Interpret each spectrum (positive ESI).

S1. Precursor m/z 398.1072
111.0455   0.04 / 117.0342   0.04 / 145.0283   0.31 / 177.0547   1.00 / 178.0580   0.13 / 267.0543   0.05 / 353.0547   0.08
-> Likely formula C17H16O10 ([M+NH4]+, ion C17H20NO10+). (p = 0.87). Retention 0.8 min.
Peaks: 177.0547 = C10H9O3+; 145.0283 = C9H5O2+; 117.0342 = C8H5O+
Possible structures for C17H16O10 [M+NH4]+ (probability): COc1cc(C=CC(=O)OC2C(O)C=C(C(=O)O)OC2C(=O)O)ccc1O (in silico), p=0.16; not listed, p=0.84

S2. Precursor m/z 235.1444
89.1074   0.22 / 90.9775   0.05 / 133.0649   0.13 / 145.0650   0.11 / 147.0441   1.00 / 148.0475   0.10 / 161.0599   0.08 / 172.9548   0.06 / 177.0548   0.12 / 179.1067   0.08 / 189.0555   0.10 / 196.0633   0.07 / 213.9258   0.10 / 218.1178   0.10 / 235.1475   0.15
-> Tentatively Coumaroyl putrescin, NCCCCNC(=O)C=Cc1ccc(O)cc1 or a related isomer (C13H18N2O2, [M+H]+). Likely class: Cinnamic acids and derivatives. (p = 0.65). Retention 0.8 min.
Peaks: 218.1178 = C13H16NO2+; 179.1067 = C11H15O2+; 161.0599 = C10H9O2+; 147.0441 = C9H7O2+; 145.0650 = C10H9O+; 133.0649 = C9H9O+; 89.1074 = C4H13N2+
Possible structures for C13H18N2O2 [M+H]+ (probability): Coumaroyl putrescin, NCCCCNC(=O)C=Cc1ccc(O)cc1, p=0.21; not listed, p=0.79

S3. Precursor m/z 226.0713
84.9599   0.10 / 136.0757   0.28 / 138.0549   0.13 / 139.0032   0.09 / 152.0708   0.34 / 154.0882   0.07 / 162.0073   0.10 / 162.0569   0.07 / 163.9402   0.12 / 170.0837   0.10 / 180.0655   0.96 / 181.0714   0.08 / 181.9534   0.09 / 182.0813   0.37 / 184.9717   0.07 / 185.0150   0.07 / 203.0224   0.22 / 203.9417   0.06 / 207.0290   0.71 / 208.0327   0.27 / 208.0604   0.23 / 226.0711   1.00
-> Likely formula C10H11NO5 ([M+H]+, ion C10H12NO5+). (p = 0.89). Retention 0.9 min.
Peaks: 226.0711 = C10H12NO5+ (precursor); 208.0604 = C10H10NO4+; 182.0813 = C9H12NO3+; 180.0655 = C9H10NO3+; 152.0708 = C8H10NO2+; 138.0549 = C7H8NO2+; 136.0757 = C8H10NO+

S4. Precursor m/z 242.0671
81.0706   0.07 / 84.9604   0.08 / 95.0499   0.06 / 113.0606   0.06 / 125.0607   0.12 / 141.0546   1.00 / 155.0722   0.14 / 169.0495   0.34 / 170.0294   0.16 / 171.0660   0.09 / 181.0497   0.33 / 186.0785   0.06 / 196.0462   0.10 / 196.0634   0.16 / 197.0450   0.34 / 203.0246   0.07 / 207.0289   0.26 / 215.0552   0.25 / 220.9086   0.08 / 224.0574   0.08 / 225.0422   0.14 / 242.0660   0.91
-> Mass differences fit HCN to 215.0552, H2O + NH3 to 207.0289, CH3NO to 197.0450. Ranked ion formulas (unconfirmed): C10H12NO6+ (score 0.83, explains 63%). Top candidate: [M+H]+ of C10H11NO6. Assuming C10H12NO6+: peaks explained: 215.0552 C9H11O6+, 207.0289 C10H7O5+, 197.0450 C9H9O5+, 181.0497 C9H9O4+, 171.0660 C8H11O4+, 169.0495 C8H9O4+, 141.0546 C7H9O3+, 125.0607 C7H9O2+, 113.0606 C6H9O2+, 95.0499 C6H7O+, 81.0706 C6H9+. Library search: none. Retention 0.9 min.

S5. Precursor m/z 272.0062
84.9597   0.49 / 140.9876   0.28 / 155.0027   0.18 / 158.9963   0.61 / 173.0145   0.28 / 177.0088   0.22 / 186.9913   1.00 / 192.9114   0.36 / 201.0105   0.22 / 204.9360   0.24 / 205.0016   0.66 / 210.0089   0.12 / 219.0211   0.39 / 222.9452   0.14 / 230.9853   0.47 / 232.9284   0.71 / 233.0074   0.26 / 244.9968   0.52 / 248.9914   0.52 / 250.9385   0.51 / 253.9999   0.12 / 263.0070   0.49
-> Formula: undetermined. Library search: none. Retention 0.7 min.

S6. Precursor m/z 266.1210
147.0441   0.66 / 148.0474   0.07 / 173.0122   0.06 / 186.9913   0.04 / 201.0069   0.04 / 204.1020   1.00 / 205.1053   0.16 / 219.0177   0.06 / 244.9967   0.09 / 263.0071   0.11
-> Ranked ion formulas (unconfirmed): C14H20NO2S+ (score 0.51, explains 47%). Top candidate: [M+H]+ of C14H19NO2S. Assuming C14H20NO2S+: assigned ions: 204.1020 C12H14NO2+, 147.0441 C9H7O2+. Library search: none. Retention 0.7 min.

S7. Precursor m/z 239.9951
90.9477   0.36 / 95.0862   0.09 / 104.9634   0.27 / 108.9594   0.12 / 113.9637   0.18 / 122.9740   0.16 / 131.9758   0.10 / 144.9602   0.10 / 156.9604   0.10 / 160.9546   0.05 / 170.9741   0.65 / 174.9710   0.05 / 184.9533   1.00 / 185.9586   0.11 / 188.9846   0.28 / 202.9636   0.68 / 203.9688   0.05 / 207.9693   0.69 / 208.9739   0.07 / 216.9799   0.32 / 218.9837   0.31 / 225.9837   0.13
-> Reads as inorganic or metal-containing ion. (p = 0.80). Retention 0.7 min.

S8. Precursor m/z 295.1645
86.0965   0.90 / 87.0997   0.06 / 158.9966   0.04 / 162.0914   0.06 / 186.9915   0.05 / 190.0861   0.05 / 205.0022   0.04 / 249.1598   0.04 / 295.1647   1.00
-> Tentatively H-Leu-Tyr-OH, CC(C)CC(N)C(=O)NC(Cc1ccc(O)cc1)C(=O)O or a related isomer (C15H22N2O4, [M+H]+). A better scan would help confirm this. (p = 0.50). Retention 0.7 min.
Peaks: 295.1647 = C15H23N2O4+ (precursor); 249.1598 = C14H21N2O2+; 190.0861 = C11H12NO2+; 162.0914 = C10H12NO+; 86.0965 = C5H12N+
Possible structures for C15H22N2O4 [M+H]+ (probability): H-Leu-Tyr-OH, CC(C)CC(N)C(=O)NC(Cc1ccc(O)cc1)C(=O)O, p=0.11; Ile-Tyr, CCC(C)C(N)C(=O)NC(Cc1ccc(O)cc1)C(=O)O, p=0.08; not listed, p=0.81

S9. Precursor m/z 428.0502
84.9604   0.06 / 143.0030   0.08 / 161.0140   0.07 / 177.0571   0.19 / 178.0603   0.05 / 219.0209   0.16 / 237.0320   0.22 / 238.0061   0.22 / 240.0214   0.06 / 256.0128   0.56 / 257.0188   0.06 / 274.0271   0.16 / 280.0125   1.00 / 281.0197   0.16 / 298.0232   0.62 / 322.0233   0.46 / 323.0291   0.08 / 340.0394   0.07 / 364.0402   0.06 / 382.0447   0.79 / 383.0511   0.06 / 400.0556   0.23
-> Reads as metal adduct ion. (p = 0.63). Retention 0.8 min.

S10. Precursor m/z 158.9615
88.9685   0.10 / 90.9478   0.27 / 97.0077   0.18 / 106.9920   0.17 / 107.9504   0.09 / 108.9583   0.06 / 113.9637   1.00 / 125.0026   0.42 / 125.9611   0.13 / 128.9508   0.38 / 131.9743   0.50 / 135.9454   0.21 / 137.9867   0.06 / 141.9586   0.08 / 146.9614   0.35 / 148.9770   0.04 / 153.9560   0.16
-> Reads as inorganic or metal-containing ion. (p = 0.80). Retention 0.9 min.

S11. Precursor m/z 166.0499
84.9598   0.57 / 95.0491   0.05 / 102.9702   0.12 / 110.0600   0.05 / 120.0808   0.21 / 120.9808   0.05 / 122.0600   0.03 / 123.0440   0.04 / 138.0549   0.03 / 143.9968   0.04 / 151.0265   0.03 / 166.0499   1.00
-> The ion is C8H8NO3+. A better scan would help confirm this. Retention 0.7 min.

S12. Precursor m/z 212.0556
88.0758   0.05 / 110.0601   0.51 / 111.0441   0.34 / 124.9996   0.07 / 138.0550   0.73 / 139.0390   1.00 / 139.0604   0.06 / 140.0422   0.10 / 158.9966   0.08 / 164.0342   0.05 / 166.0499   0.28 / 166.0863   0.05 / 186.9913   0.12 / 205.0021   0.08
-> Likely DIMBOA, COc1ccc2c(c1)OC(O)C(=O)N2O (C9H9NO5, [M+H]+). (p = 0.73). Retention 0.7 min.
Peaks: 166.0499 = C8H8NO3+; 164.0342 = C8H6NO3+; 139.0390 = C7H7O3+; 138.0550 = C7H8NO2+; 111.0441 = C6H7O2+; 110.0601 = C6H8NO+
Possible structures for C9H9NO5 [M+H]+ (probability): DIMBOA, COc1ccc2c(c1)OC(O)C(=O)N2O, p=0.73; 2,5-dihydroxy-7-methoxy-4H-1,4-benzoxazin-3-one, COc1cc(O)c2c(c1)OC(O)C(=O)N2, p=0.03; not listed, p=0.24

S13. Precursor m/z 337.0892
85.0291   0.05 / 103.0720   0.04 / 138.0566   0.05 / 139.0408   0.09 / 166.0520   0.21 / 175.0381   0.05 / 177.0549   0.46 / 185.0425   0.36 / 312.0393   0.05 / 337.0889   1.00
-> Likely formula C14H18O8 ([M+Na]+, ion C14H18NaO8+). (p = 0.85). Retention 0.8 min.
Peaks: 337.0889 = C14H18NaO8+ (precursor); 185.0425 = C6H10NaO5+; 177.0549 = C10H9O3+; 175.0381 = C10H7O3+; 85.0291 = C4H5O2+

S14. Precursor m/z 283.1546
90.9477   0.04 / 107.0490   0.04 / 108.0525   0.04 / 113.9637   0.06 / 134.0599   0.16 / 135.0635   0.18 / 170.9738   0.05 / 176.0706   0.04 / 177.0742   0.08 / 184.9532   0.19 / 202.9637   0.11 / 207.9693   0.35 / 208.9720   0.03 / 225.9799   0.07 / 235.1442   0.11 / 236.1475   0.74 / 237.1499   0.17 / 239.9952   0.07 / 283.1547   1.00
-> Best ion formula, uncertain: C15H23O5+. A better scan would help confirm this. Retention 0.7 min.

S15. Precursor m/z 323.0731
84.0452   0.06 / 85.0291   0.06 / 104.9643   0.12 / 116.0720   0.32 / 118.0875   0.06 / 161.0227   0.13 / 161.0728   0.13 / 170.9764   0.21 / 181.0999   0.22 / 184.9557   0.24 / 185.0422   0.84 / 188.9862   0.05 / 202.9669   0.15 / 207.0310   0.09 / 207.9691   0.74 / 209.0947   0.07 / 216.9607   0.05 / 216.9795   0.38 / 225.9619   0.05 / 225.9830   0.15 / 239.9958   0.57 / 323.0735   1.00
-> Likely formula C13H16O8 ([M+Na]+, ion C13H16NaO8+). Some main peaks are unassigned, so the spectrum may be mixed. Retention 0.7 min.

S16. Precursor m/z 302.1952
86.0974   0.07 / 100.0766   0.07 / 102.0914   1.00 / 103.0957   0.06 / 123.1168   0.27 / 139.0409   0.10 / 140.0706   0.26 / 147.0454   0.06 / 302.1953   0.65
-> Tentatively CC1(C)CC(OC(=O)CCC(=O)O)CC(C)(C)N1CCO (C15H27NO5, [M+H]+). (p = 0.61). Retention 0.8 min.
Peaks: 302.1953 = C15H28NO5+ (precursor); 140.0706 = C7H10NO2+; 123.1168 = C9H15+; 102.0914 = C5H12NO+; 100.0766 = C5H10NO+; 86.0974 = C5H12N+
Possible structures for C15H27NO5 [M+H]+ (probability): CC1(C)CC(OC(=O)CCC(=O)O)CC(C)(C)N1CCO, p=0.61; CC1(C)CC(O)CC(C)(C)N1CCOC(=O)CCC(=O)O, p=0.05; CCON1C(C)(C)CC(OC(=O)CCC(=O)O)CC1(C)C, p=0.04; CC(O)N1C(C)(C)CC(OC(=O)CCC(=O)O)CC1(C)C, p=0.03; not listed, p=0.27

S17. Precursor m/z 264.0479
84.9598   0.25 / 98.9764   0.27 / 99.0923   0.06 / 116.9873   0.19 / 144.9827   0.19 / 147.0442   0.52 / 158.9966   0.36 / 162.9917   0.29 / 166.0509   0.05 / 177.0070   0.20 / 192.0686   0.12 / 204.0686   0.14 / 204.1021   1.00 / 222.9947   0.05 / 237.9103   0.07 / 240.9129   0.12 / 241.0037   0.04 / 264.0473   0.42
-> Best ion formula, uncertain: C10H11NNaO6+. Another ion of the same compound would help confirm this. Some main peaks are unassigned, so the spectrum may be mixed. Retention 0.9 min.

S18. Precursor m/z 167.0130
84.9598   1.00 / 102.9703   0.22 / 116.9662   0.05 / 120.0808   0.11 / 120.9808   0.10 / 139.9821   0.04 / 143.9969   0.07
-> Reads as calcium adduct ion (CaC5H7N2O2+). (p = 0.86). Retention 0.8 min.

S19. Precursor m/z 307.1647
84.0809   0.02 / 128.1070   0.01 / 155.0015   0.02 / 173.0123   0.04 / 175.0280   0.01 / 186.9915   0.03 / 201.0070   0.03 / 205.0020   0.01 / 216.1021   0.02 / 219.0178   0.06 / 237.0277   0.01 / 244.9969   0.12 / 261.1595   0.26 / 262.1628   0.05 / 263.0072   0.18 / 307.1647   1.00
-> Reads as calcium adduct ion (CaC10H27N4O4+). (p = 0.60). Retention 0.7 min.

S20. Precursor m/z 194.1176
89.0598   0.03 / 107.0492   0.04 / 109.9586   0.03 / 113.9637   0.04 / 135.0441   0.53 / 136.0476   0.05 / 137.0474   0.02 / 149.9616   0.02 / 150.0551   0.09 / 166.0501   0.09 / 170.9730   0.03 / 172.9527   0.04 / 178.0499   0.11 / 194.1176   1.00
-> Likely formula C11H15NO2 ([M+H]+, ion C11H16NO2+). (p = 0.72). Retention 0.8 min.
Peaks: 194.1176 = C11H16NO2+ (precursor); 150.0551 = C8H8NO2+; 135.0441 = C8H7O2+; 107.0492 = C7H7O+

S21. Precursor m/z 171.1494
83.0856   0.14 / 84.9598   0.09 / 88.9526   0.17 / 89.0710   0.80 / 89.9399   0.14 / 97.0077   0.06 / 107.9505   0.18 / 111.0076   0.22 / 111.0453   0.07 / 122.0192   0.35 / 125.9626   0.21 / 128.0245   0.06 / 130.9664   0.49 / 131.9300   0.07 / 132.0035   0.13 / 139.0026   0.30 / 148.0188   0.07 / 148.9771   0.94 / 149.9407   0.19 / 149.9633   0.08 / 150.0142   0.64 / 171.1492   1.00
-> Best ion formula, uncertain: C9H19N2O+. This spectrum alone may not be enough to confirm it. Some main peaks are unassigned, so the spectrum may be mixed. Retention 0.8 min.

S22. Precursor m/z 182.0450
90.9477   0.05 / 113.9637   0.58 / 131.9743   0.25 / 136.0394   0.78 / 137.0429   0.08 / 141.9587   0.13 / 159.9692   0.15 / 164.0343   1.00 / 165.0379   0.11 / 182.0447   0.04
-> [M+H]+ of C8H7NO4; probably DIBOA, O=C1C(O)Oc2ccccc2N1O or a near isomer. (p = 0.76). Retention 0.8 min.
Peaks: 182.0447 = C8H8NO4+ (precursor); 164.0343 = C8H6NO3+; 136.0394 = C7H6NO2+
Possible structures for C8H7NO4 [M+H]+ (probability): DIBOA, O=C1C(O)Oc2ccccc2N1O, p=0.47; O=C1Nc2ccc(O)cc2OC1O, p=0.04; not listed, p=0.49

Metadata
Sample origin: Zea mays
MS platform: Q-Exactive
Preparation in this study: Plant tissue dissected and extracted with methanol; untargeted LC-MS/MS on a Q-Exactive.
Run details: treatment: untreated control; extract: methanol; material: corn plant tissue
Project: Corn-Bacillus Interaction V
Tags: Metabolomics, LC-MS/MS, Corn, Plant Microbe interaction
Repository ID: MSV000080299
